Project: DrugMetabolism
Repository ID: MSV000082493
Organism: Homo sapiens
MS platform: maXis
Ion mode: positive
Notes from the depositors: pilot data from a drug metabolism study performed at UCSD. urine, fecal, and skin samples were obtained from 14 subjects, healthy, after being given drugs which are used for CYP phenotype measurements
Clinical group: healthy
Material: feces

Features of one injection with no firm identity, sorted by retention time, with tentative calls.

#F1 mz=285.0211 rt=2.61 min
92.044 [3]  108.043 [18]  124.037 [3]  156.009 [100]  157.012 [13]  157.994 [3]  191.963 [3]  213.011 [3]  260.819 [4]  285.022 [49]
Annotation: Tentatively Sulfachloropyridazine, Nc1ccc(S(=O)(=O)Nc2ccc(Cl)nn2)cc1 (C10H9ClN4O2S, [M+H]+).
Structure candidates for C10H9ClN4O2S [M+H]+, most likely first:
- Sulfachloropyridazine, Nc1ccc(S(=O)(=O)Nc2ccc(Cl)nn2)cc1 63%
- not listed 37%

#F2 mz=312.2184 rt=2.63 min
85.024 [6]  88.035 [5]  89.052 [5]  97.022 [4]  105.030 [8]  107.087 [6](C8H11+)  116.075 [6]  133.085 [6]  134.100 [4]  145.019 [5]  149.057 [100](C9H9O2+)  151.040 [10](C8H7O3+)  155.085 [4](C12H11+)  196.951 [5]  215.055 [5]  217.118 [5]  223.047 [5]  231.109 [5]  234.116 [4]  247.132 [5]  249.146 [6](C15H21O3+)  253.139 [6]  265.136 [5]  277.042 [5]  285.991 [5]  286.166 [6]  310.191 [6]  312.217 [35](C17H30NO4+ precursor)
Annotation: Ion formula probably C17H30NO4+. The call may need more than this one scan.

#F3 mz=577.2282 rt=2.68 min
83.045 [3](C3H8NaO+)  229.105 [2]  244.137 [2]  249.151 [4]  264.131 [3]  267.156 [30]  283.069 [3]  330.175 [3]  337.104 [13](C18H18NaO5+)  353.161 [2](C18H25O7+)  365.138 [11](C13H26NaO10+)  370.181 [3]  377.181 [2](C17H29O9+)  381.096 [3](C12H22NaO12+)  390.111 [2]  395.036 [2]  423.398 [3]  426.711 [3]  488.166 [2]  494.137 [2]  496.293 [2]  498.145 [3]  515.291 [2]  529.135 [3]  549.059 [2]  565.286 [3]  575.222 [5]  577.229 [100]
Annotation: Ion C27H38NaO12+, likely [M+Na]+ of C27H38O12; structure open. This ion alone may not settle the call.

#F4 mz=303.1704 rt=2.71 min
86.093 [4]  104.990 [4]  124.022 [4]  124.074 [28](C7H10NO+)  132.023 [8]  132.959 [4]  138.090 [6](C8H12NO+)  163.108 [4]  179.000 [4]  179.019 [5]  180.102 [100](C10H14NO2+)  181.110 [9]  182.108 [4]  188.095 [4]  212.932 [6]  243.143 [4]  246.105 [6]  250.091 [4]  252.083 [5]  257.157 [4]  267.143 [4]  282.032 [4]  291.111 [4]  296.809 [4]  299.339 [5]  301.145 [5]  301.231 [8]  303.173 [34]
Annotation: Ion formula probably C17H23N2O3+.

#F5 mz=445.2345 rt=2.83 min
137.060 [14](C8H9O2+)  249.158 [4](C14H21N2O2+)  250.144 [74](C14H20NO3+)  251.145 [16]  252.153 [3]  267.170 [83](C14H23N2O3+)  268.177 [10]  269.174 [7]  445.235 [100](C24H33N2O6+ precursor)
Annotation: Tentatively JBIR-94, COc1cc(CCC(=O)NCCCCNC(=O)CCc2ccc(O)c(OC)c2)ccc1O (C24H32N2O6, [M+H]+).
Structure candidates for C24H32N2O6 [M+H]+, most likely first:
- JBIR-94, COc1cc(CCC(=O)NCCCCNC(=O)CCc2ccc(O)c(OC)c2)ccc1O 52%
- not listed 48%

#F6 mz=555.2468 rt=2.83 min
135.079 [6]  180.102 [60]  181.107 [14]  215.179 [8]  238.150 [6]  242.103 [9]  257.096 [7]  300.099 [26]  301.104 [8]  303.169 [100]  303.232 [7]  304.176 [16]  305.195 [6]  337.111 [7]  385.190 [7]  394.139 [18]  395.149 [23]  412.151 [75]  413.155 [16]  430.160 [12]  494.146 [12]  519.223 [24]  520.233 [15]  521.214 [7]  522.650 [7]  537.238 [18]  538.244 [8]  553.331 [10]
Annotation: Mass differences fit H2O to 537.238, 2 H2O to 519.223. Candidate ion formulas, none certain: C33H35N2O6+ (93% of fragment height).

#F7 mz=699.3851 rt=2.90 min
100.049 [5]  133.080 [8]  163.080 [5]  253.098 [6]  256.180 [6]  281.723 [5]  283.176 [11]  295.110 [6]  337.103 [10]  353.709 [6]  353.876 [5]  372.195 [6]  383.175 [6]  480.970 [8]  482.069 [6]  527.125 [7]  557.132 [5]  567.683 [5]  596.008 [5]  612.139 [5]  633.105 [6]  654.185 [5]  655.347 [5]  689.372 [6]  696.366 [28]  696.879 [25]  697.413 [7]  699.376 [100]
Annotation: Small ions: 100.049 C3H6N3O+.

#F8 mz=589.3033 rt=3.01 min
177.113 [4]  269.136 [3]  277.109 [5]  343.166 [100]  344.168 [24]  345.168 [3]  464.212 [3]  465.224 [4](C28H33O6+)  466.234 [14]  467.243 [9]  589.303 [33](C33H41N4O6+ precursor)
Annotation: Tentatively C=CC1=C(C)C(CC2=NC(=Cc3[nH]c(CC4NC(=O)C(C)=C4CC)c(C)c3CCC(=O)O)C(CCC(=O)O)=C2C)NC1=O (C33H40N4O6, [M+H]+).
Structure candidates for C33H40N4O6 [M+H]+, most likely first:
- C=CC1=C(C)C(CC2=NC(=Cc3[nH]c(CC4NC(=O)C(C)=C4CC)c(C)c3CCC(=O)O)C(CCC(=O)O)=C2C)NC1=O 56%
- not listed 44%

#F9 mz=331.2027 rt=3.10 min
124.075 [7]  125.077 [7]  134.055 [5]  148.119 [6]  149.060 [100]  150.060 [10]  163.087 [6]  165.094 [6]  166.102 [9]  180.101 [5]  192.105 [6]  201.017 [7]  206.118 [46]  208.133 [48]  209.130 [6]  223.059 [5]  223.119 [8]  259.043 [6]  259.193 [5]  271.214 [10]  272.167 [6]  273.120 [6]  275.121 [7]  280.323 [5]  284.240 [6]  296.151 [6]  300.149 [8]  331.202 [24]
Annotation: Candidate ion formulas, none certain: C19H27N2O3+ (65% of fragment height).

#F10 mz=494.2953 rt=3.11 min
133.086 [4]  303.176 [5](C19H27OS+)  337.098 [4]  396.327 [28](C27H42NO+)  397.326 [9]  414.338 [82](C27H44NO2+)  415.344 [17]  494.293 [100](C27H44NO5S+ precursor)
Annotation: Ion C27H44NO5S+, likely [M+H]+ of C27H43NO5S; structure open.

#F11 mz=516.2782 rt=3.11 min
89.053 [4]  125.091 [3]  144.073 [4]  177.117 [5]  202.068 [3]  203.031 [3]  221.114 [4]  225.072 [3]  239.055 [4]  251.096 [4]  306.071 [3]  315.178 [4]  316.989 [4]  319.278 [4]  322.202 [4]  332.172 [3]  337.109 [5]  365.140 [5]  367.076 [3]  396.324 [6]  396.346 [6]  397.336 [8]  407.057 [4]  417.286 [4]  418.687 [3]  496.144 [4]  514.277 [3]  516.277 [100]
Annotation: Ion formula probably C27H43NNaO5S+. This ion alone may not settle the call.

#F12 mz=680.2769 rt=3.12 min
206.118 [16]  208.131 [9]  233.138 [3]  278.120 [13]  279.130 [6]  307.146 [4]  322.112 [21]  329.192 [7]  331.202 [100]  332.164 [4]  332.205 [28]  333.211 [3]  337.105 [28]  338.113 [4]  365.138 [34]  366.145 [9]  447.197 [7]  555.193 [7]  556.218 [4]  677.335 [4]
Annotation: Candidate ion formulas, none certain: C29H46NO17+ (97% of fragment height).

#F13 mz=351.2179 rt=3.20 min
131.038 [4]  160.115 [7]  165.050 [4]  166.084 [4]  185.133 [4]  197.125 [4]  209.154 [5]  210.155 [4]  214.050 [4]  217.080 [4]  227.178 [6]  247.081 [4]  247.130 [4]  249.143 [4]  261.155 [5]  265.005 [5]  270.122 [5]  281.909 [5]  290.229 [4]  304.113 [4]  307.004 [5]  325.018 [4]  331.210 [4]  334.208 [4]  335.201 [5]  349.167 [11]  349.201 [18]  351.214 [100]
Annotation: Ion formula probably C18H32NaO5+. This scan alone may not settle the call.

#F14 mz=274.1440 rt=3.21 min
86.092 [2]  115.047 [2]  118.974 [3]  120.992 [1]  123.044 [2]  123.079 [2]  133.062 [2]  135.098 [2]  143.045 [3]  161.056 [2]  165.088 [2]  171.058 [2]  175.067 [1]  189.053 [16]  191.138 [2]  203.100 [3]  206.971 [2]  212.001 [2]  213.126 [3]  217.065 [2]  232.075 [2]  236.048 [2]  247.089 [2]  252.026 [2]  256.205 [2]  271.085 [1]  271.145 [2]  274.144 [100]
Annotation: Ion formula probably C16H20NO3+.

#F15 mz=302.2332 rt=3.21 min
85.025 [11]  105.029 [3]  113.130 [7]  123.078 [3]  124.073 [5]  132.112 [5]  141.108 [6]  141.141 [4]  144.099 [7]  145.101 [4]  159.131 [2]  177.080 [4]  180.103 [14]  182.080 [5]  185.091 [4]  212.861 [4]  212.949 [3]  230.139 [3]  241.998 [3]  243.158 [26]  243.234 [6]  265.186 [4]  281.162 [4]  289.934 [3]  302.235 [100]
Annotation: Ion formula probably C16H32NO4+.
